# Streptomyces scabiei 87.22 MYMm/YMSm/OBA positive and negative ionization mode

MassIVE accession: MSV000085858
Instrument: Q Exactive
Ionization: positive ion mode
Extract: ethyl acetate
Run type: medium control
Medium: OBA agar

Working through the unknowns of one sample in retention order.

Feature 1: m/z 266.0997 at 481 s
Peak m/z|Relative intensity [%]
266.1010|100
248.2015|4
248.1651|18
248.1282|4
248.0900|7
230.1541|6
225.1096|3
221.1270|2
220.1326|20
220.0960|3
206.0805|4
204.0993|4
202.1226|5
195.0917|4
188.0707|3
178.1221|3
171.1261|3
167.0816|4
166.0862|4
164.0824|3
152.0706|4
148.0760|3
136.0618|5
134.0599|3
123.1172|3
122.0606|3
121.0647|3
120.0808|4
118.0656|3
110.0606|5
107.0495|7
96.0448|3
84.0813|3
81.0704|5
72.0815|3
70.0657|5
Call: Neutral losses: H2O to 248.0900, CH2O2 to 220.0960. Small ions: 152.0706 C8H10NO2+, 136.0618 C5H6N5+, 122.0606 C7H8NO+, 121.0647 C8H9O+, 120.0808 C8H10N+, 110.0606 C6H8NO+, 107.0495 C7H7O+, 96.0448 C5H6NO+, 84.0813 C5H10N+, 81.0704 C6H9+, 70.0657 C4H8N+. Often a marker: 136.0618 (protonated adenine), 120.0808 (phenylalanine immonium), 84.0813 (lysine or pipecolate immonium); isomers are possible.

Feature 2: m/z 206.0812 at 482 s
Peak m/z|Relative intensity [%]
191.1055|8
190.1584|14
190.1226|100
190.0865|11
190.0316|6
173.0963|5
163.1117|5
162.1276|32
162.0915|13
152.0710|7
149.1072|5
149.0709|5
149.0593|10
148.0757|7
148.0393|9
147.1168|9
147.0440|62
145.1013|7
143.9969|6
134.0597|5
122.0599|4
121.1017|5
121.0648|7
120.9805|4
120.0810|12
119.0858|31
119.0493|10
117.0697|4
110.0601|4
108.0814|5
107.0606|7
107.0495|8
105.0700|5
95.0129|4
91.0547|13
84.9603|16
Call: Ion formula probably C11H12NO3+. Much of the strong signal is not assigned to this ion.

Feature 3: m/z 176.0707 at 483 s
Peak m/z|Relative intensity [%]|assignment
170.0965|21|
161.0233|29|
160.1121|4|
160.0757|100|
160.0397|9|C9H6NO2+ loss of CH4
150.0914|15|
150.0551|11|C8H8NO2+ loss of C2H2
142.0649|9|
136.0759|12|
136.0504|5|
135.0680|4|
135.0203|5|
134.0600|4|
133.0846|4|
133.0288|7|C8H5O2+ loss of C2H5N
132.0809|45|C9H10N+ loss of CO2
132.0445|24|C8H6NO+ loss of C2H4O
122.0967|4|
122.0604|9|C7H8NO+ loss of C3H2O
121.0843|26|
120.0811|13|C8H10N+ loss of C2O2
119.0494|38|C8H7O+ loss of C2H3NO
118.8810|4|
118.0653|13|C8H8N+ loss of C2H2O2
118.0374|4|
117.0578|6|
115.0547|5|C9H7+ loss of CH3NO2
108.0814|5|
107.0496|4|
106.0656|4|
105.0704|5|C8H9+ loss of C2HNO2
96.0167|7|
95.0134|6|C5H3O2+ loss of C5H7N
94.0658|5|C6H8N+ loss of C4H2O2
91.0547|22|C7H7+ loss of C3H3NO2
79.0549|13|C6H7+ loss of C4H3NO2
Call: Composition C10H10NO2+; not identified further.

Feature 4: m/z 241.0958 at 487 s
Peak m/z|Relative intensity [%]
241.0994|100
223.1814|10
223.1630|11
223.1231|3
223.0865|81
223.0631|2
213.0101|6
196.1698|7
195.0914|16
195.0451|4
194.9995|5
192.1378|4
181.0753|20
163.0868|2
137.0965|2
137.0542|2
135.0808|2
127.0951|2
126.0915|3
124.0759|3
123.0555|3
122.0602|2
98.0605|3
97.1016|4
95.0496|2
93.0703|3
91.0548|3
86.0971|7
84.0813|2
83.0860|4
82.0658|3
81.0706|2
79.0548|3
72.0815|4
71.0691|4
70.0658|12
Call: Neutral losses: H2O to 223.0865, CH2O2 to 195.0914, C2H4O2 to 181.0753. Small ions: 86.0971 C5H12N+.

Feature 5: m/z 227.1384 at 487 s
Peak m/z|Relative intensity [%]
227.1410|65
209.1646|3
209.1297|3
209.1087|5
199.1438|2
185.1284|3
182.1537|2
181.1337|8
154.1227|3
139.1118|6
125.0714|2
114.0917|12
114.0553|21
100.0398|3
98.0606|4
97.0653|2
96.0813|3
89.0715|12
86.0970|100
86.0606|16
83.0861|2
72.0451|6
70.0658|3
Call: Candidate ion formulas, none certain: C11H19N2O3+ (76% of fragment height). If right, neutral C11H18N2O3, [M+H]+. Under C11H19N2O3+: main product ions: 181.1337 C10H17N2O+, 139.1118 C9H15O+, 114.0917 C6H12NO+, 114.0553 C5H8NO2+, 98.0606 C5H8NO+, 89.0715 C3H9N2O+, 86.0970 C5H12N+, 86.0606 C4H8NO+, 72.0451 C3H6NO+. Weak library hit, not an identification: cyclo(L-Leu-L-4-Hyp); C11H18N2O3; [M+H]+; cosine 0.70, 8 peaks.

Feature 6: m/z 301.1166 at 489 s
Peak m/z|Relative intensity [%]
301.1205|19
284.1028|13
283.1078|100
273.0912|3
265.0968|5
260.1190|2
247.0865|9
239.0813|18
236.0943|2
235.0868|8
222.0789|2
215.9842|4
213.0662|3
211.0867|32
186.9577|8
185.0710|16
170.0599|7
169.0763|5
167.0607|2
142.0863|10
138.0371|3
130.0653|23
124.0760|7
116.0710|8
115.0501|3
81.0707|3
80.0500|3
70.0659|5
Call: Reads as metal adduct ion.

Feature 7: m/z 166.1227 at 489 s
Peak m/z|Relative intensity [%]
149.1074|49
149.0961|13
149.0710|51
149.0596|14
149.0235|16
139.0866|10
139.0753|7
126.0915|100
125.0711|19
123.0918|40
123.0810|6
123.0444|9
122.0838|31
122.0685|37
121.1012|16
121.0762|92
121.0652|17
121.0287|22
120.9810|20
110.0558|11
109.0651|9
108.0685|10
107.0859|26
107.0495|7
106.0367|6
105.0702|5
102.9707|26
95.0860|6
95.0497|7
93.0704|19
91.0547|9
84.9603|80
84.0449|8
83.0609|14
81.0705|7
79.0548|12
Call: Composition C10H16NO+; not identified further. Much of the strong signal is not assigned to this ion.

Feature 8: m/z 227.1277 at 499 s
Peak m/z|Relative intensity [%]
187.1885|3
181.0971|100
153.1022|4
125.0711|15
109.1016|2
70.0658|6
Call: Ion formula probably C12H19O4+. This spectrum alone may not be enough to confirm it. Much of the strong signal is not assigned to this ion.

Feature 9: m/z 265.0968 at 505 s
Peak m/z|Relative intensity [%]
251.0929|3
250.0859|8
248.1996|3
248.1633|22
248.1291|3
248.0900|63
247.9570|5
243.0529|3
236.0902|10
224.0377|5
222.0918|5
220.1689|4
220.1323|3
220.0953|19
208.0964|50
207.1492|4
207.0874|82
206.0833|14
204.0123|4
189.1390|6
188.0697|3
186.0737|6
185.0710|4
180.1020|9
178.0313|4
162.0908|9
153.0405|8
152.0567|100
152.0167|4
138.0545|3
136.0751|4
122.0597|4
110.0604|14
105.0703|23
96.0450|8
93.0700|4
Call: Composition C16H13N2O2+; not identified further. This scan alone may not settle the call. Much of the strong signal is not assigned to this ion.

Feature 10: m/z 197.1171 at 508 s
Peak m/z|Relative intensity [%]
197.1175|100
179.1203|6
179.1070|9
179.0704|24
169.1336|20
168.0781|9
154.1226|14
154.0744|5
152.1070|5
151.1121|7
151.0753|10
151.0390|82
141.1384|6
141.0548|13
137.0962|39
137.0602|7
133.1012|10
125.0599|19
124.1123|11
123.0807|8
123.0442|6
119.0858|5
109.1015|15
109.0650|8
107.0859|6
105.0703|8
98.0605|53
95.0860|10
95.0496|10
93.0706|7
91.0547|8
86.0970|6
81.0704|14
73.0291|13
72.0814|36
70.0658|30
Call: Neutral losses: C2H6O to 151.0753, C4H8 to 141.0548, C2H4O2 to 137.0962, CH2O2 + H2O to 133.1012. Small ions: 152.1070 C9H14NO+, 151.1121 C10H15O+, 141.0548 C7H9O3+, 137.0962 C9H13O+, 137.0602 C8H9O2+, 133.1012 C10H13+, 125.0599 C7H9O2+, 124.1123 C8H14N+, 123.0807 C8H11O+, 123.0442 C7H7O2+, 119.0858 C9H11+, 109.1015 C8H13+, 109.0650 C7H9O+, 107.0859 C8H11+, 105.0703 C8H9+, 95.0860 C7H11+, 95.0496 C6H7O+, 91.0547 C7H7+, 86.0970 C5H12N+, 81.0704 C6H9+.

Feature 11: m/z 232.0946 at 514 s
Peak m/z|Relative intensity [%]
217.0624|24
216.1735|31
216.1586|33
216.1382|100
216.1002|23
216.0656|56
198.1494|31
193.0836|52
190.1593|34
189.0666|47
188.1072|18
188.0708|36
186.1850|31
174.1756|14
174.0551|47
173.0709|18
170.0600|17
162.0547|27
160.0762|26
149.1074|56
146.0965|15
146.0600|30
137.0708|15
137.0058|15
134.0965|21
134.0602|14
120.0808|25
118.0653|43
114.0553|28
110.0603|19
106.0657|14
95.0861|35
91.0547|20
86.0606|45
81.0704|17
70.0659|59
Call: Ion formula probably C11H15NNaO3+. Another ion of the same compound would help confirm this.

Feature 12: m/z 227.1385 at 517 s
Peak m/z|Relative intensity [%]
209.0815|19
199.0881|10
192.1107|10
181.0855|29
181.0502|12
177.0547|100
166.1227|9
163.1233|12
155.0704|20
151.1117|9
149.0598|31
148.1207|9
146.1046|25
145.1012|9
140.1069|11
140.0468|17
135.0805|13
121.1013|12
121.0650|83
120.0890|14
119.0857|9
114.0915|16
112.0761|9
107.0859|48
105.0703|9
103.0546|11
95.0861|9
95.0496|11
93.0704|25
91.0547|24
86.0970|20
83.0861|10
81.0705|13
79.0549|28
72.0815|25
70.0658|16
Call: Neutral losses: CH2O2 + H2O to 163.1233. Small ions: 166.1227 C10H16NO+, 163.1233 C10H15N2+, 155.0704 C8H11O3+, 151.1117 C10H15O+, 140.1069 C8H14NO+, 135.0805 C9H11O+, 121.1013 C9H13+, 121.0650 C8H9O+, 119.0857 C9H11+, 114.0915 C6H12NO+, 112.0761 C6H10NO+, 107.0859 C8H11+, 105.0703 C8H9+, 95.0861 C7H11+, 95.0496 C6H7O+, 93.0704 C7H9+, 91.0547 C7H7+, 86.0970 C5H12N+, 83.0861 C6H11+, 81.0705 C6H9+. Often a marker: 91.0547 (benzyl or tropylium), 86.0970 (leucine or isoleucine immonium); isomers are possible.

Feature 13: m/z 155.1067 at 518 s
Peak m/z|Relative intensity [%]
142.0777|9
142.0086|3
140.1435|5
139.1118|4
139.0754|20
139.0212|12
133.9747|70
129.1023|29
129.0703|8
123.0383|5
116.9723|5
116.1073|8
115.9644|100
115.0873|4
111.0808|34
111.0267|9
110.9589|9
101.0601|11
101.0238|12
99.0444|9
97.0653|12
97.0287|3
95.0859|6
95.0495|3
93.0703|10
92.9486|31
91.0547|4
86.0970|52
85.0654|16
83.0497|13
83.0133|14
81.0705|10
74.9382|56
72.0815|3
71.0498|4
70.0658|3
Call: Small ions: 111.0808 C7H11O+, 101.0601 C5H9O2+, 99.0444 C5H7O2+, 97.0653 C6H9O+, 95.0859 C7H11+, 93.0703 C7H9+, 86.0970 C5H12N+, 85.0654 C5H9O+, 83.0497 C5H7O+, 83.0133 C4H3O2+, 81.0705 C6H9+. Often a marker: 86.0970 (leucine or isoleucine immonium); isomers are possible.

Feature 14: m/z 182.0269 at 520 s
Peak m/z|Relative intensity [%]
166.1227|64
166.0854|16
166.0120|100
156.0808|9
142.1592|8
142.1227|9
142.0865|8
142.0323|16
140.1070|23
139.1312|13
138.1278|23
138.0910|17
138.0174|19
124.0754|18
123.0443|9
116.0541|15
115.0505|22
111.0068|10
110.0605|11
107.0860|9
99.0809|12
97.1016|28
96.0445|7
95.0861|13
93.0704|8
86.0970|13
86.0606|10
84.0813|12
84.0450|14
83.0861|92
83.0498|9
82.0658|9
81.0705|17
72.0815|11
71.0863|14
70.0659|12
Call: Small ions: 123.0443 C7H7O2+, 110.0605 C6H8NO+, 96.0445 C5H6NO+, 84.0450 C4H6NO+, 83.0498 C5H7O+.

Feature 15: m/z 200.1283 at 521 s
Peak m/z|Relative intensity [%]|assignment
187.0990|14|
184.1332|100|
182.1064|26|
174.0911|13|
174.0547|7|
166.1227|29|
160.1329|20|
156.1387|18|C9H18NO+ loss of CO2
142.1230|16|C8H16NO+ loss of C2H2O2
142.0499|19|C6H8NO3+ loss of C4H10
141.0910|73|C8H13O2+ loss of C2H5NO
140.1071|6|C8H14NO+ loss of C2H4O2
140.0594|16|
138.1273|9|C9H16N+ loss of CH2O3
130.1227|16|C7H16NO+ loss of C3H2O2
128.0708|8|C6H10NO2+ loss of C4H8O
128.0597|5|
124.0395|9|
123.0806|11|C8H11O+ loss of C2H7NO2
118.0654|6|C8H8N+ loss of C2H10O3
114.1281|6|C7H16N+ loss of C3H2O3
114.0553|10|C5H8NO2+ loss of C5H10O
113.0962|9|C7H13O+ loss of C3H5NO2
109.1015|6|C8H13+ loss of C2H5NO3
100.0763|7|C5H10NO+
98.0606|9|C5H8NO+
97.1017|6|C7H13+
96.0449|14|C5H6NO+
95.0860|46|C7H11+
91.0548|6|C7H7+
86.0971|7|C5H12N+
85.0653|6|C5H9O+
85.0290|9|C4H5O2+
84.0451|7|C4H6NO+
81.0705|20|C6H9+
72.0451|13|C3H6NO+
Call: Composition C10H18NO3+; not identified further.

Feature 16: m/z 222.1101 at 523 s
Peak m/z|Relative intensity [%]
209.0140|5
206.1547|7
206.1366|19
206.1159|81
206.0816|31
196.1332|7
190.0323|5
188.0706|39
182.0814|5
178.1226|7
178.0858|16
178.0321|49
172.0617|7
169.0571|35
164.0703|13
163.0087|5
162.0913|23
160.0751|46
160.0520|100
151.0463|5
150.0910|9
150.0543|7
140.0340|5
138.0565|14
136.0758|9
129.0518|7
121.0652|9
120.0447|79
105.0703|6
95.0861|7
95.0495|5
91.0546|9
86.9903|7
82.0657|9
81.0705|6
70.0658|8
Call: Composition C10H17NNaO3+; not identified further. Another ion of the same compound would help confirm this. Much of the strong signal is not assigned to this ion.
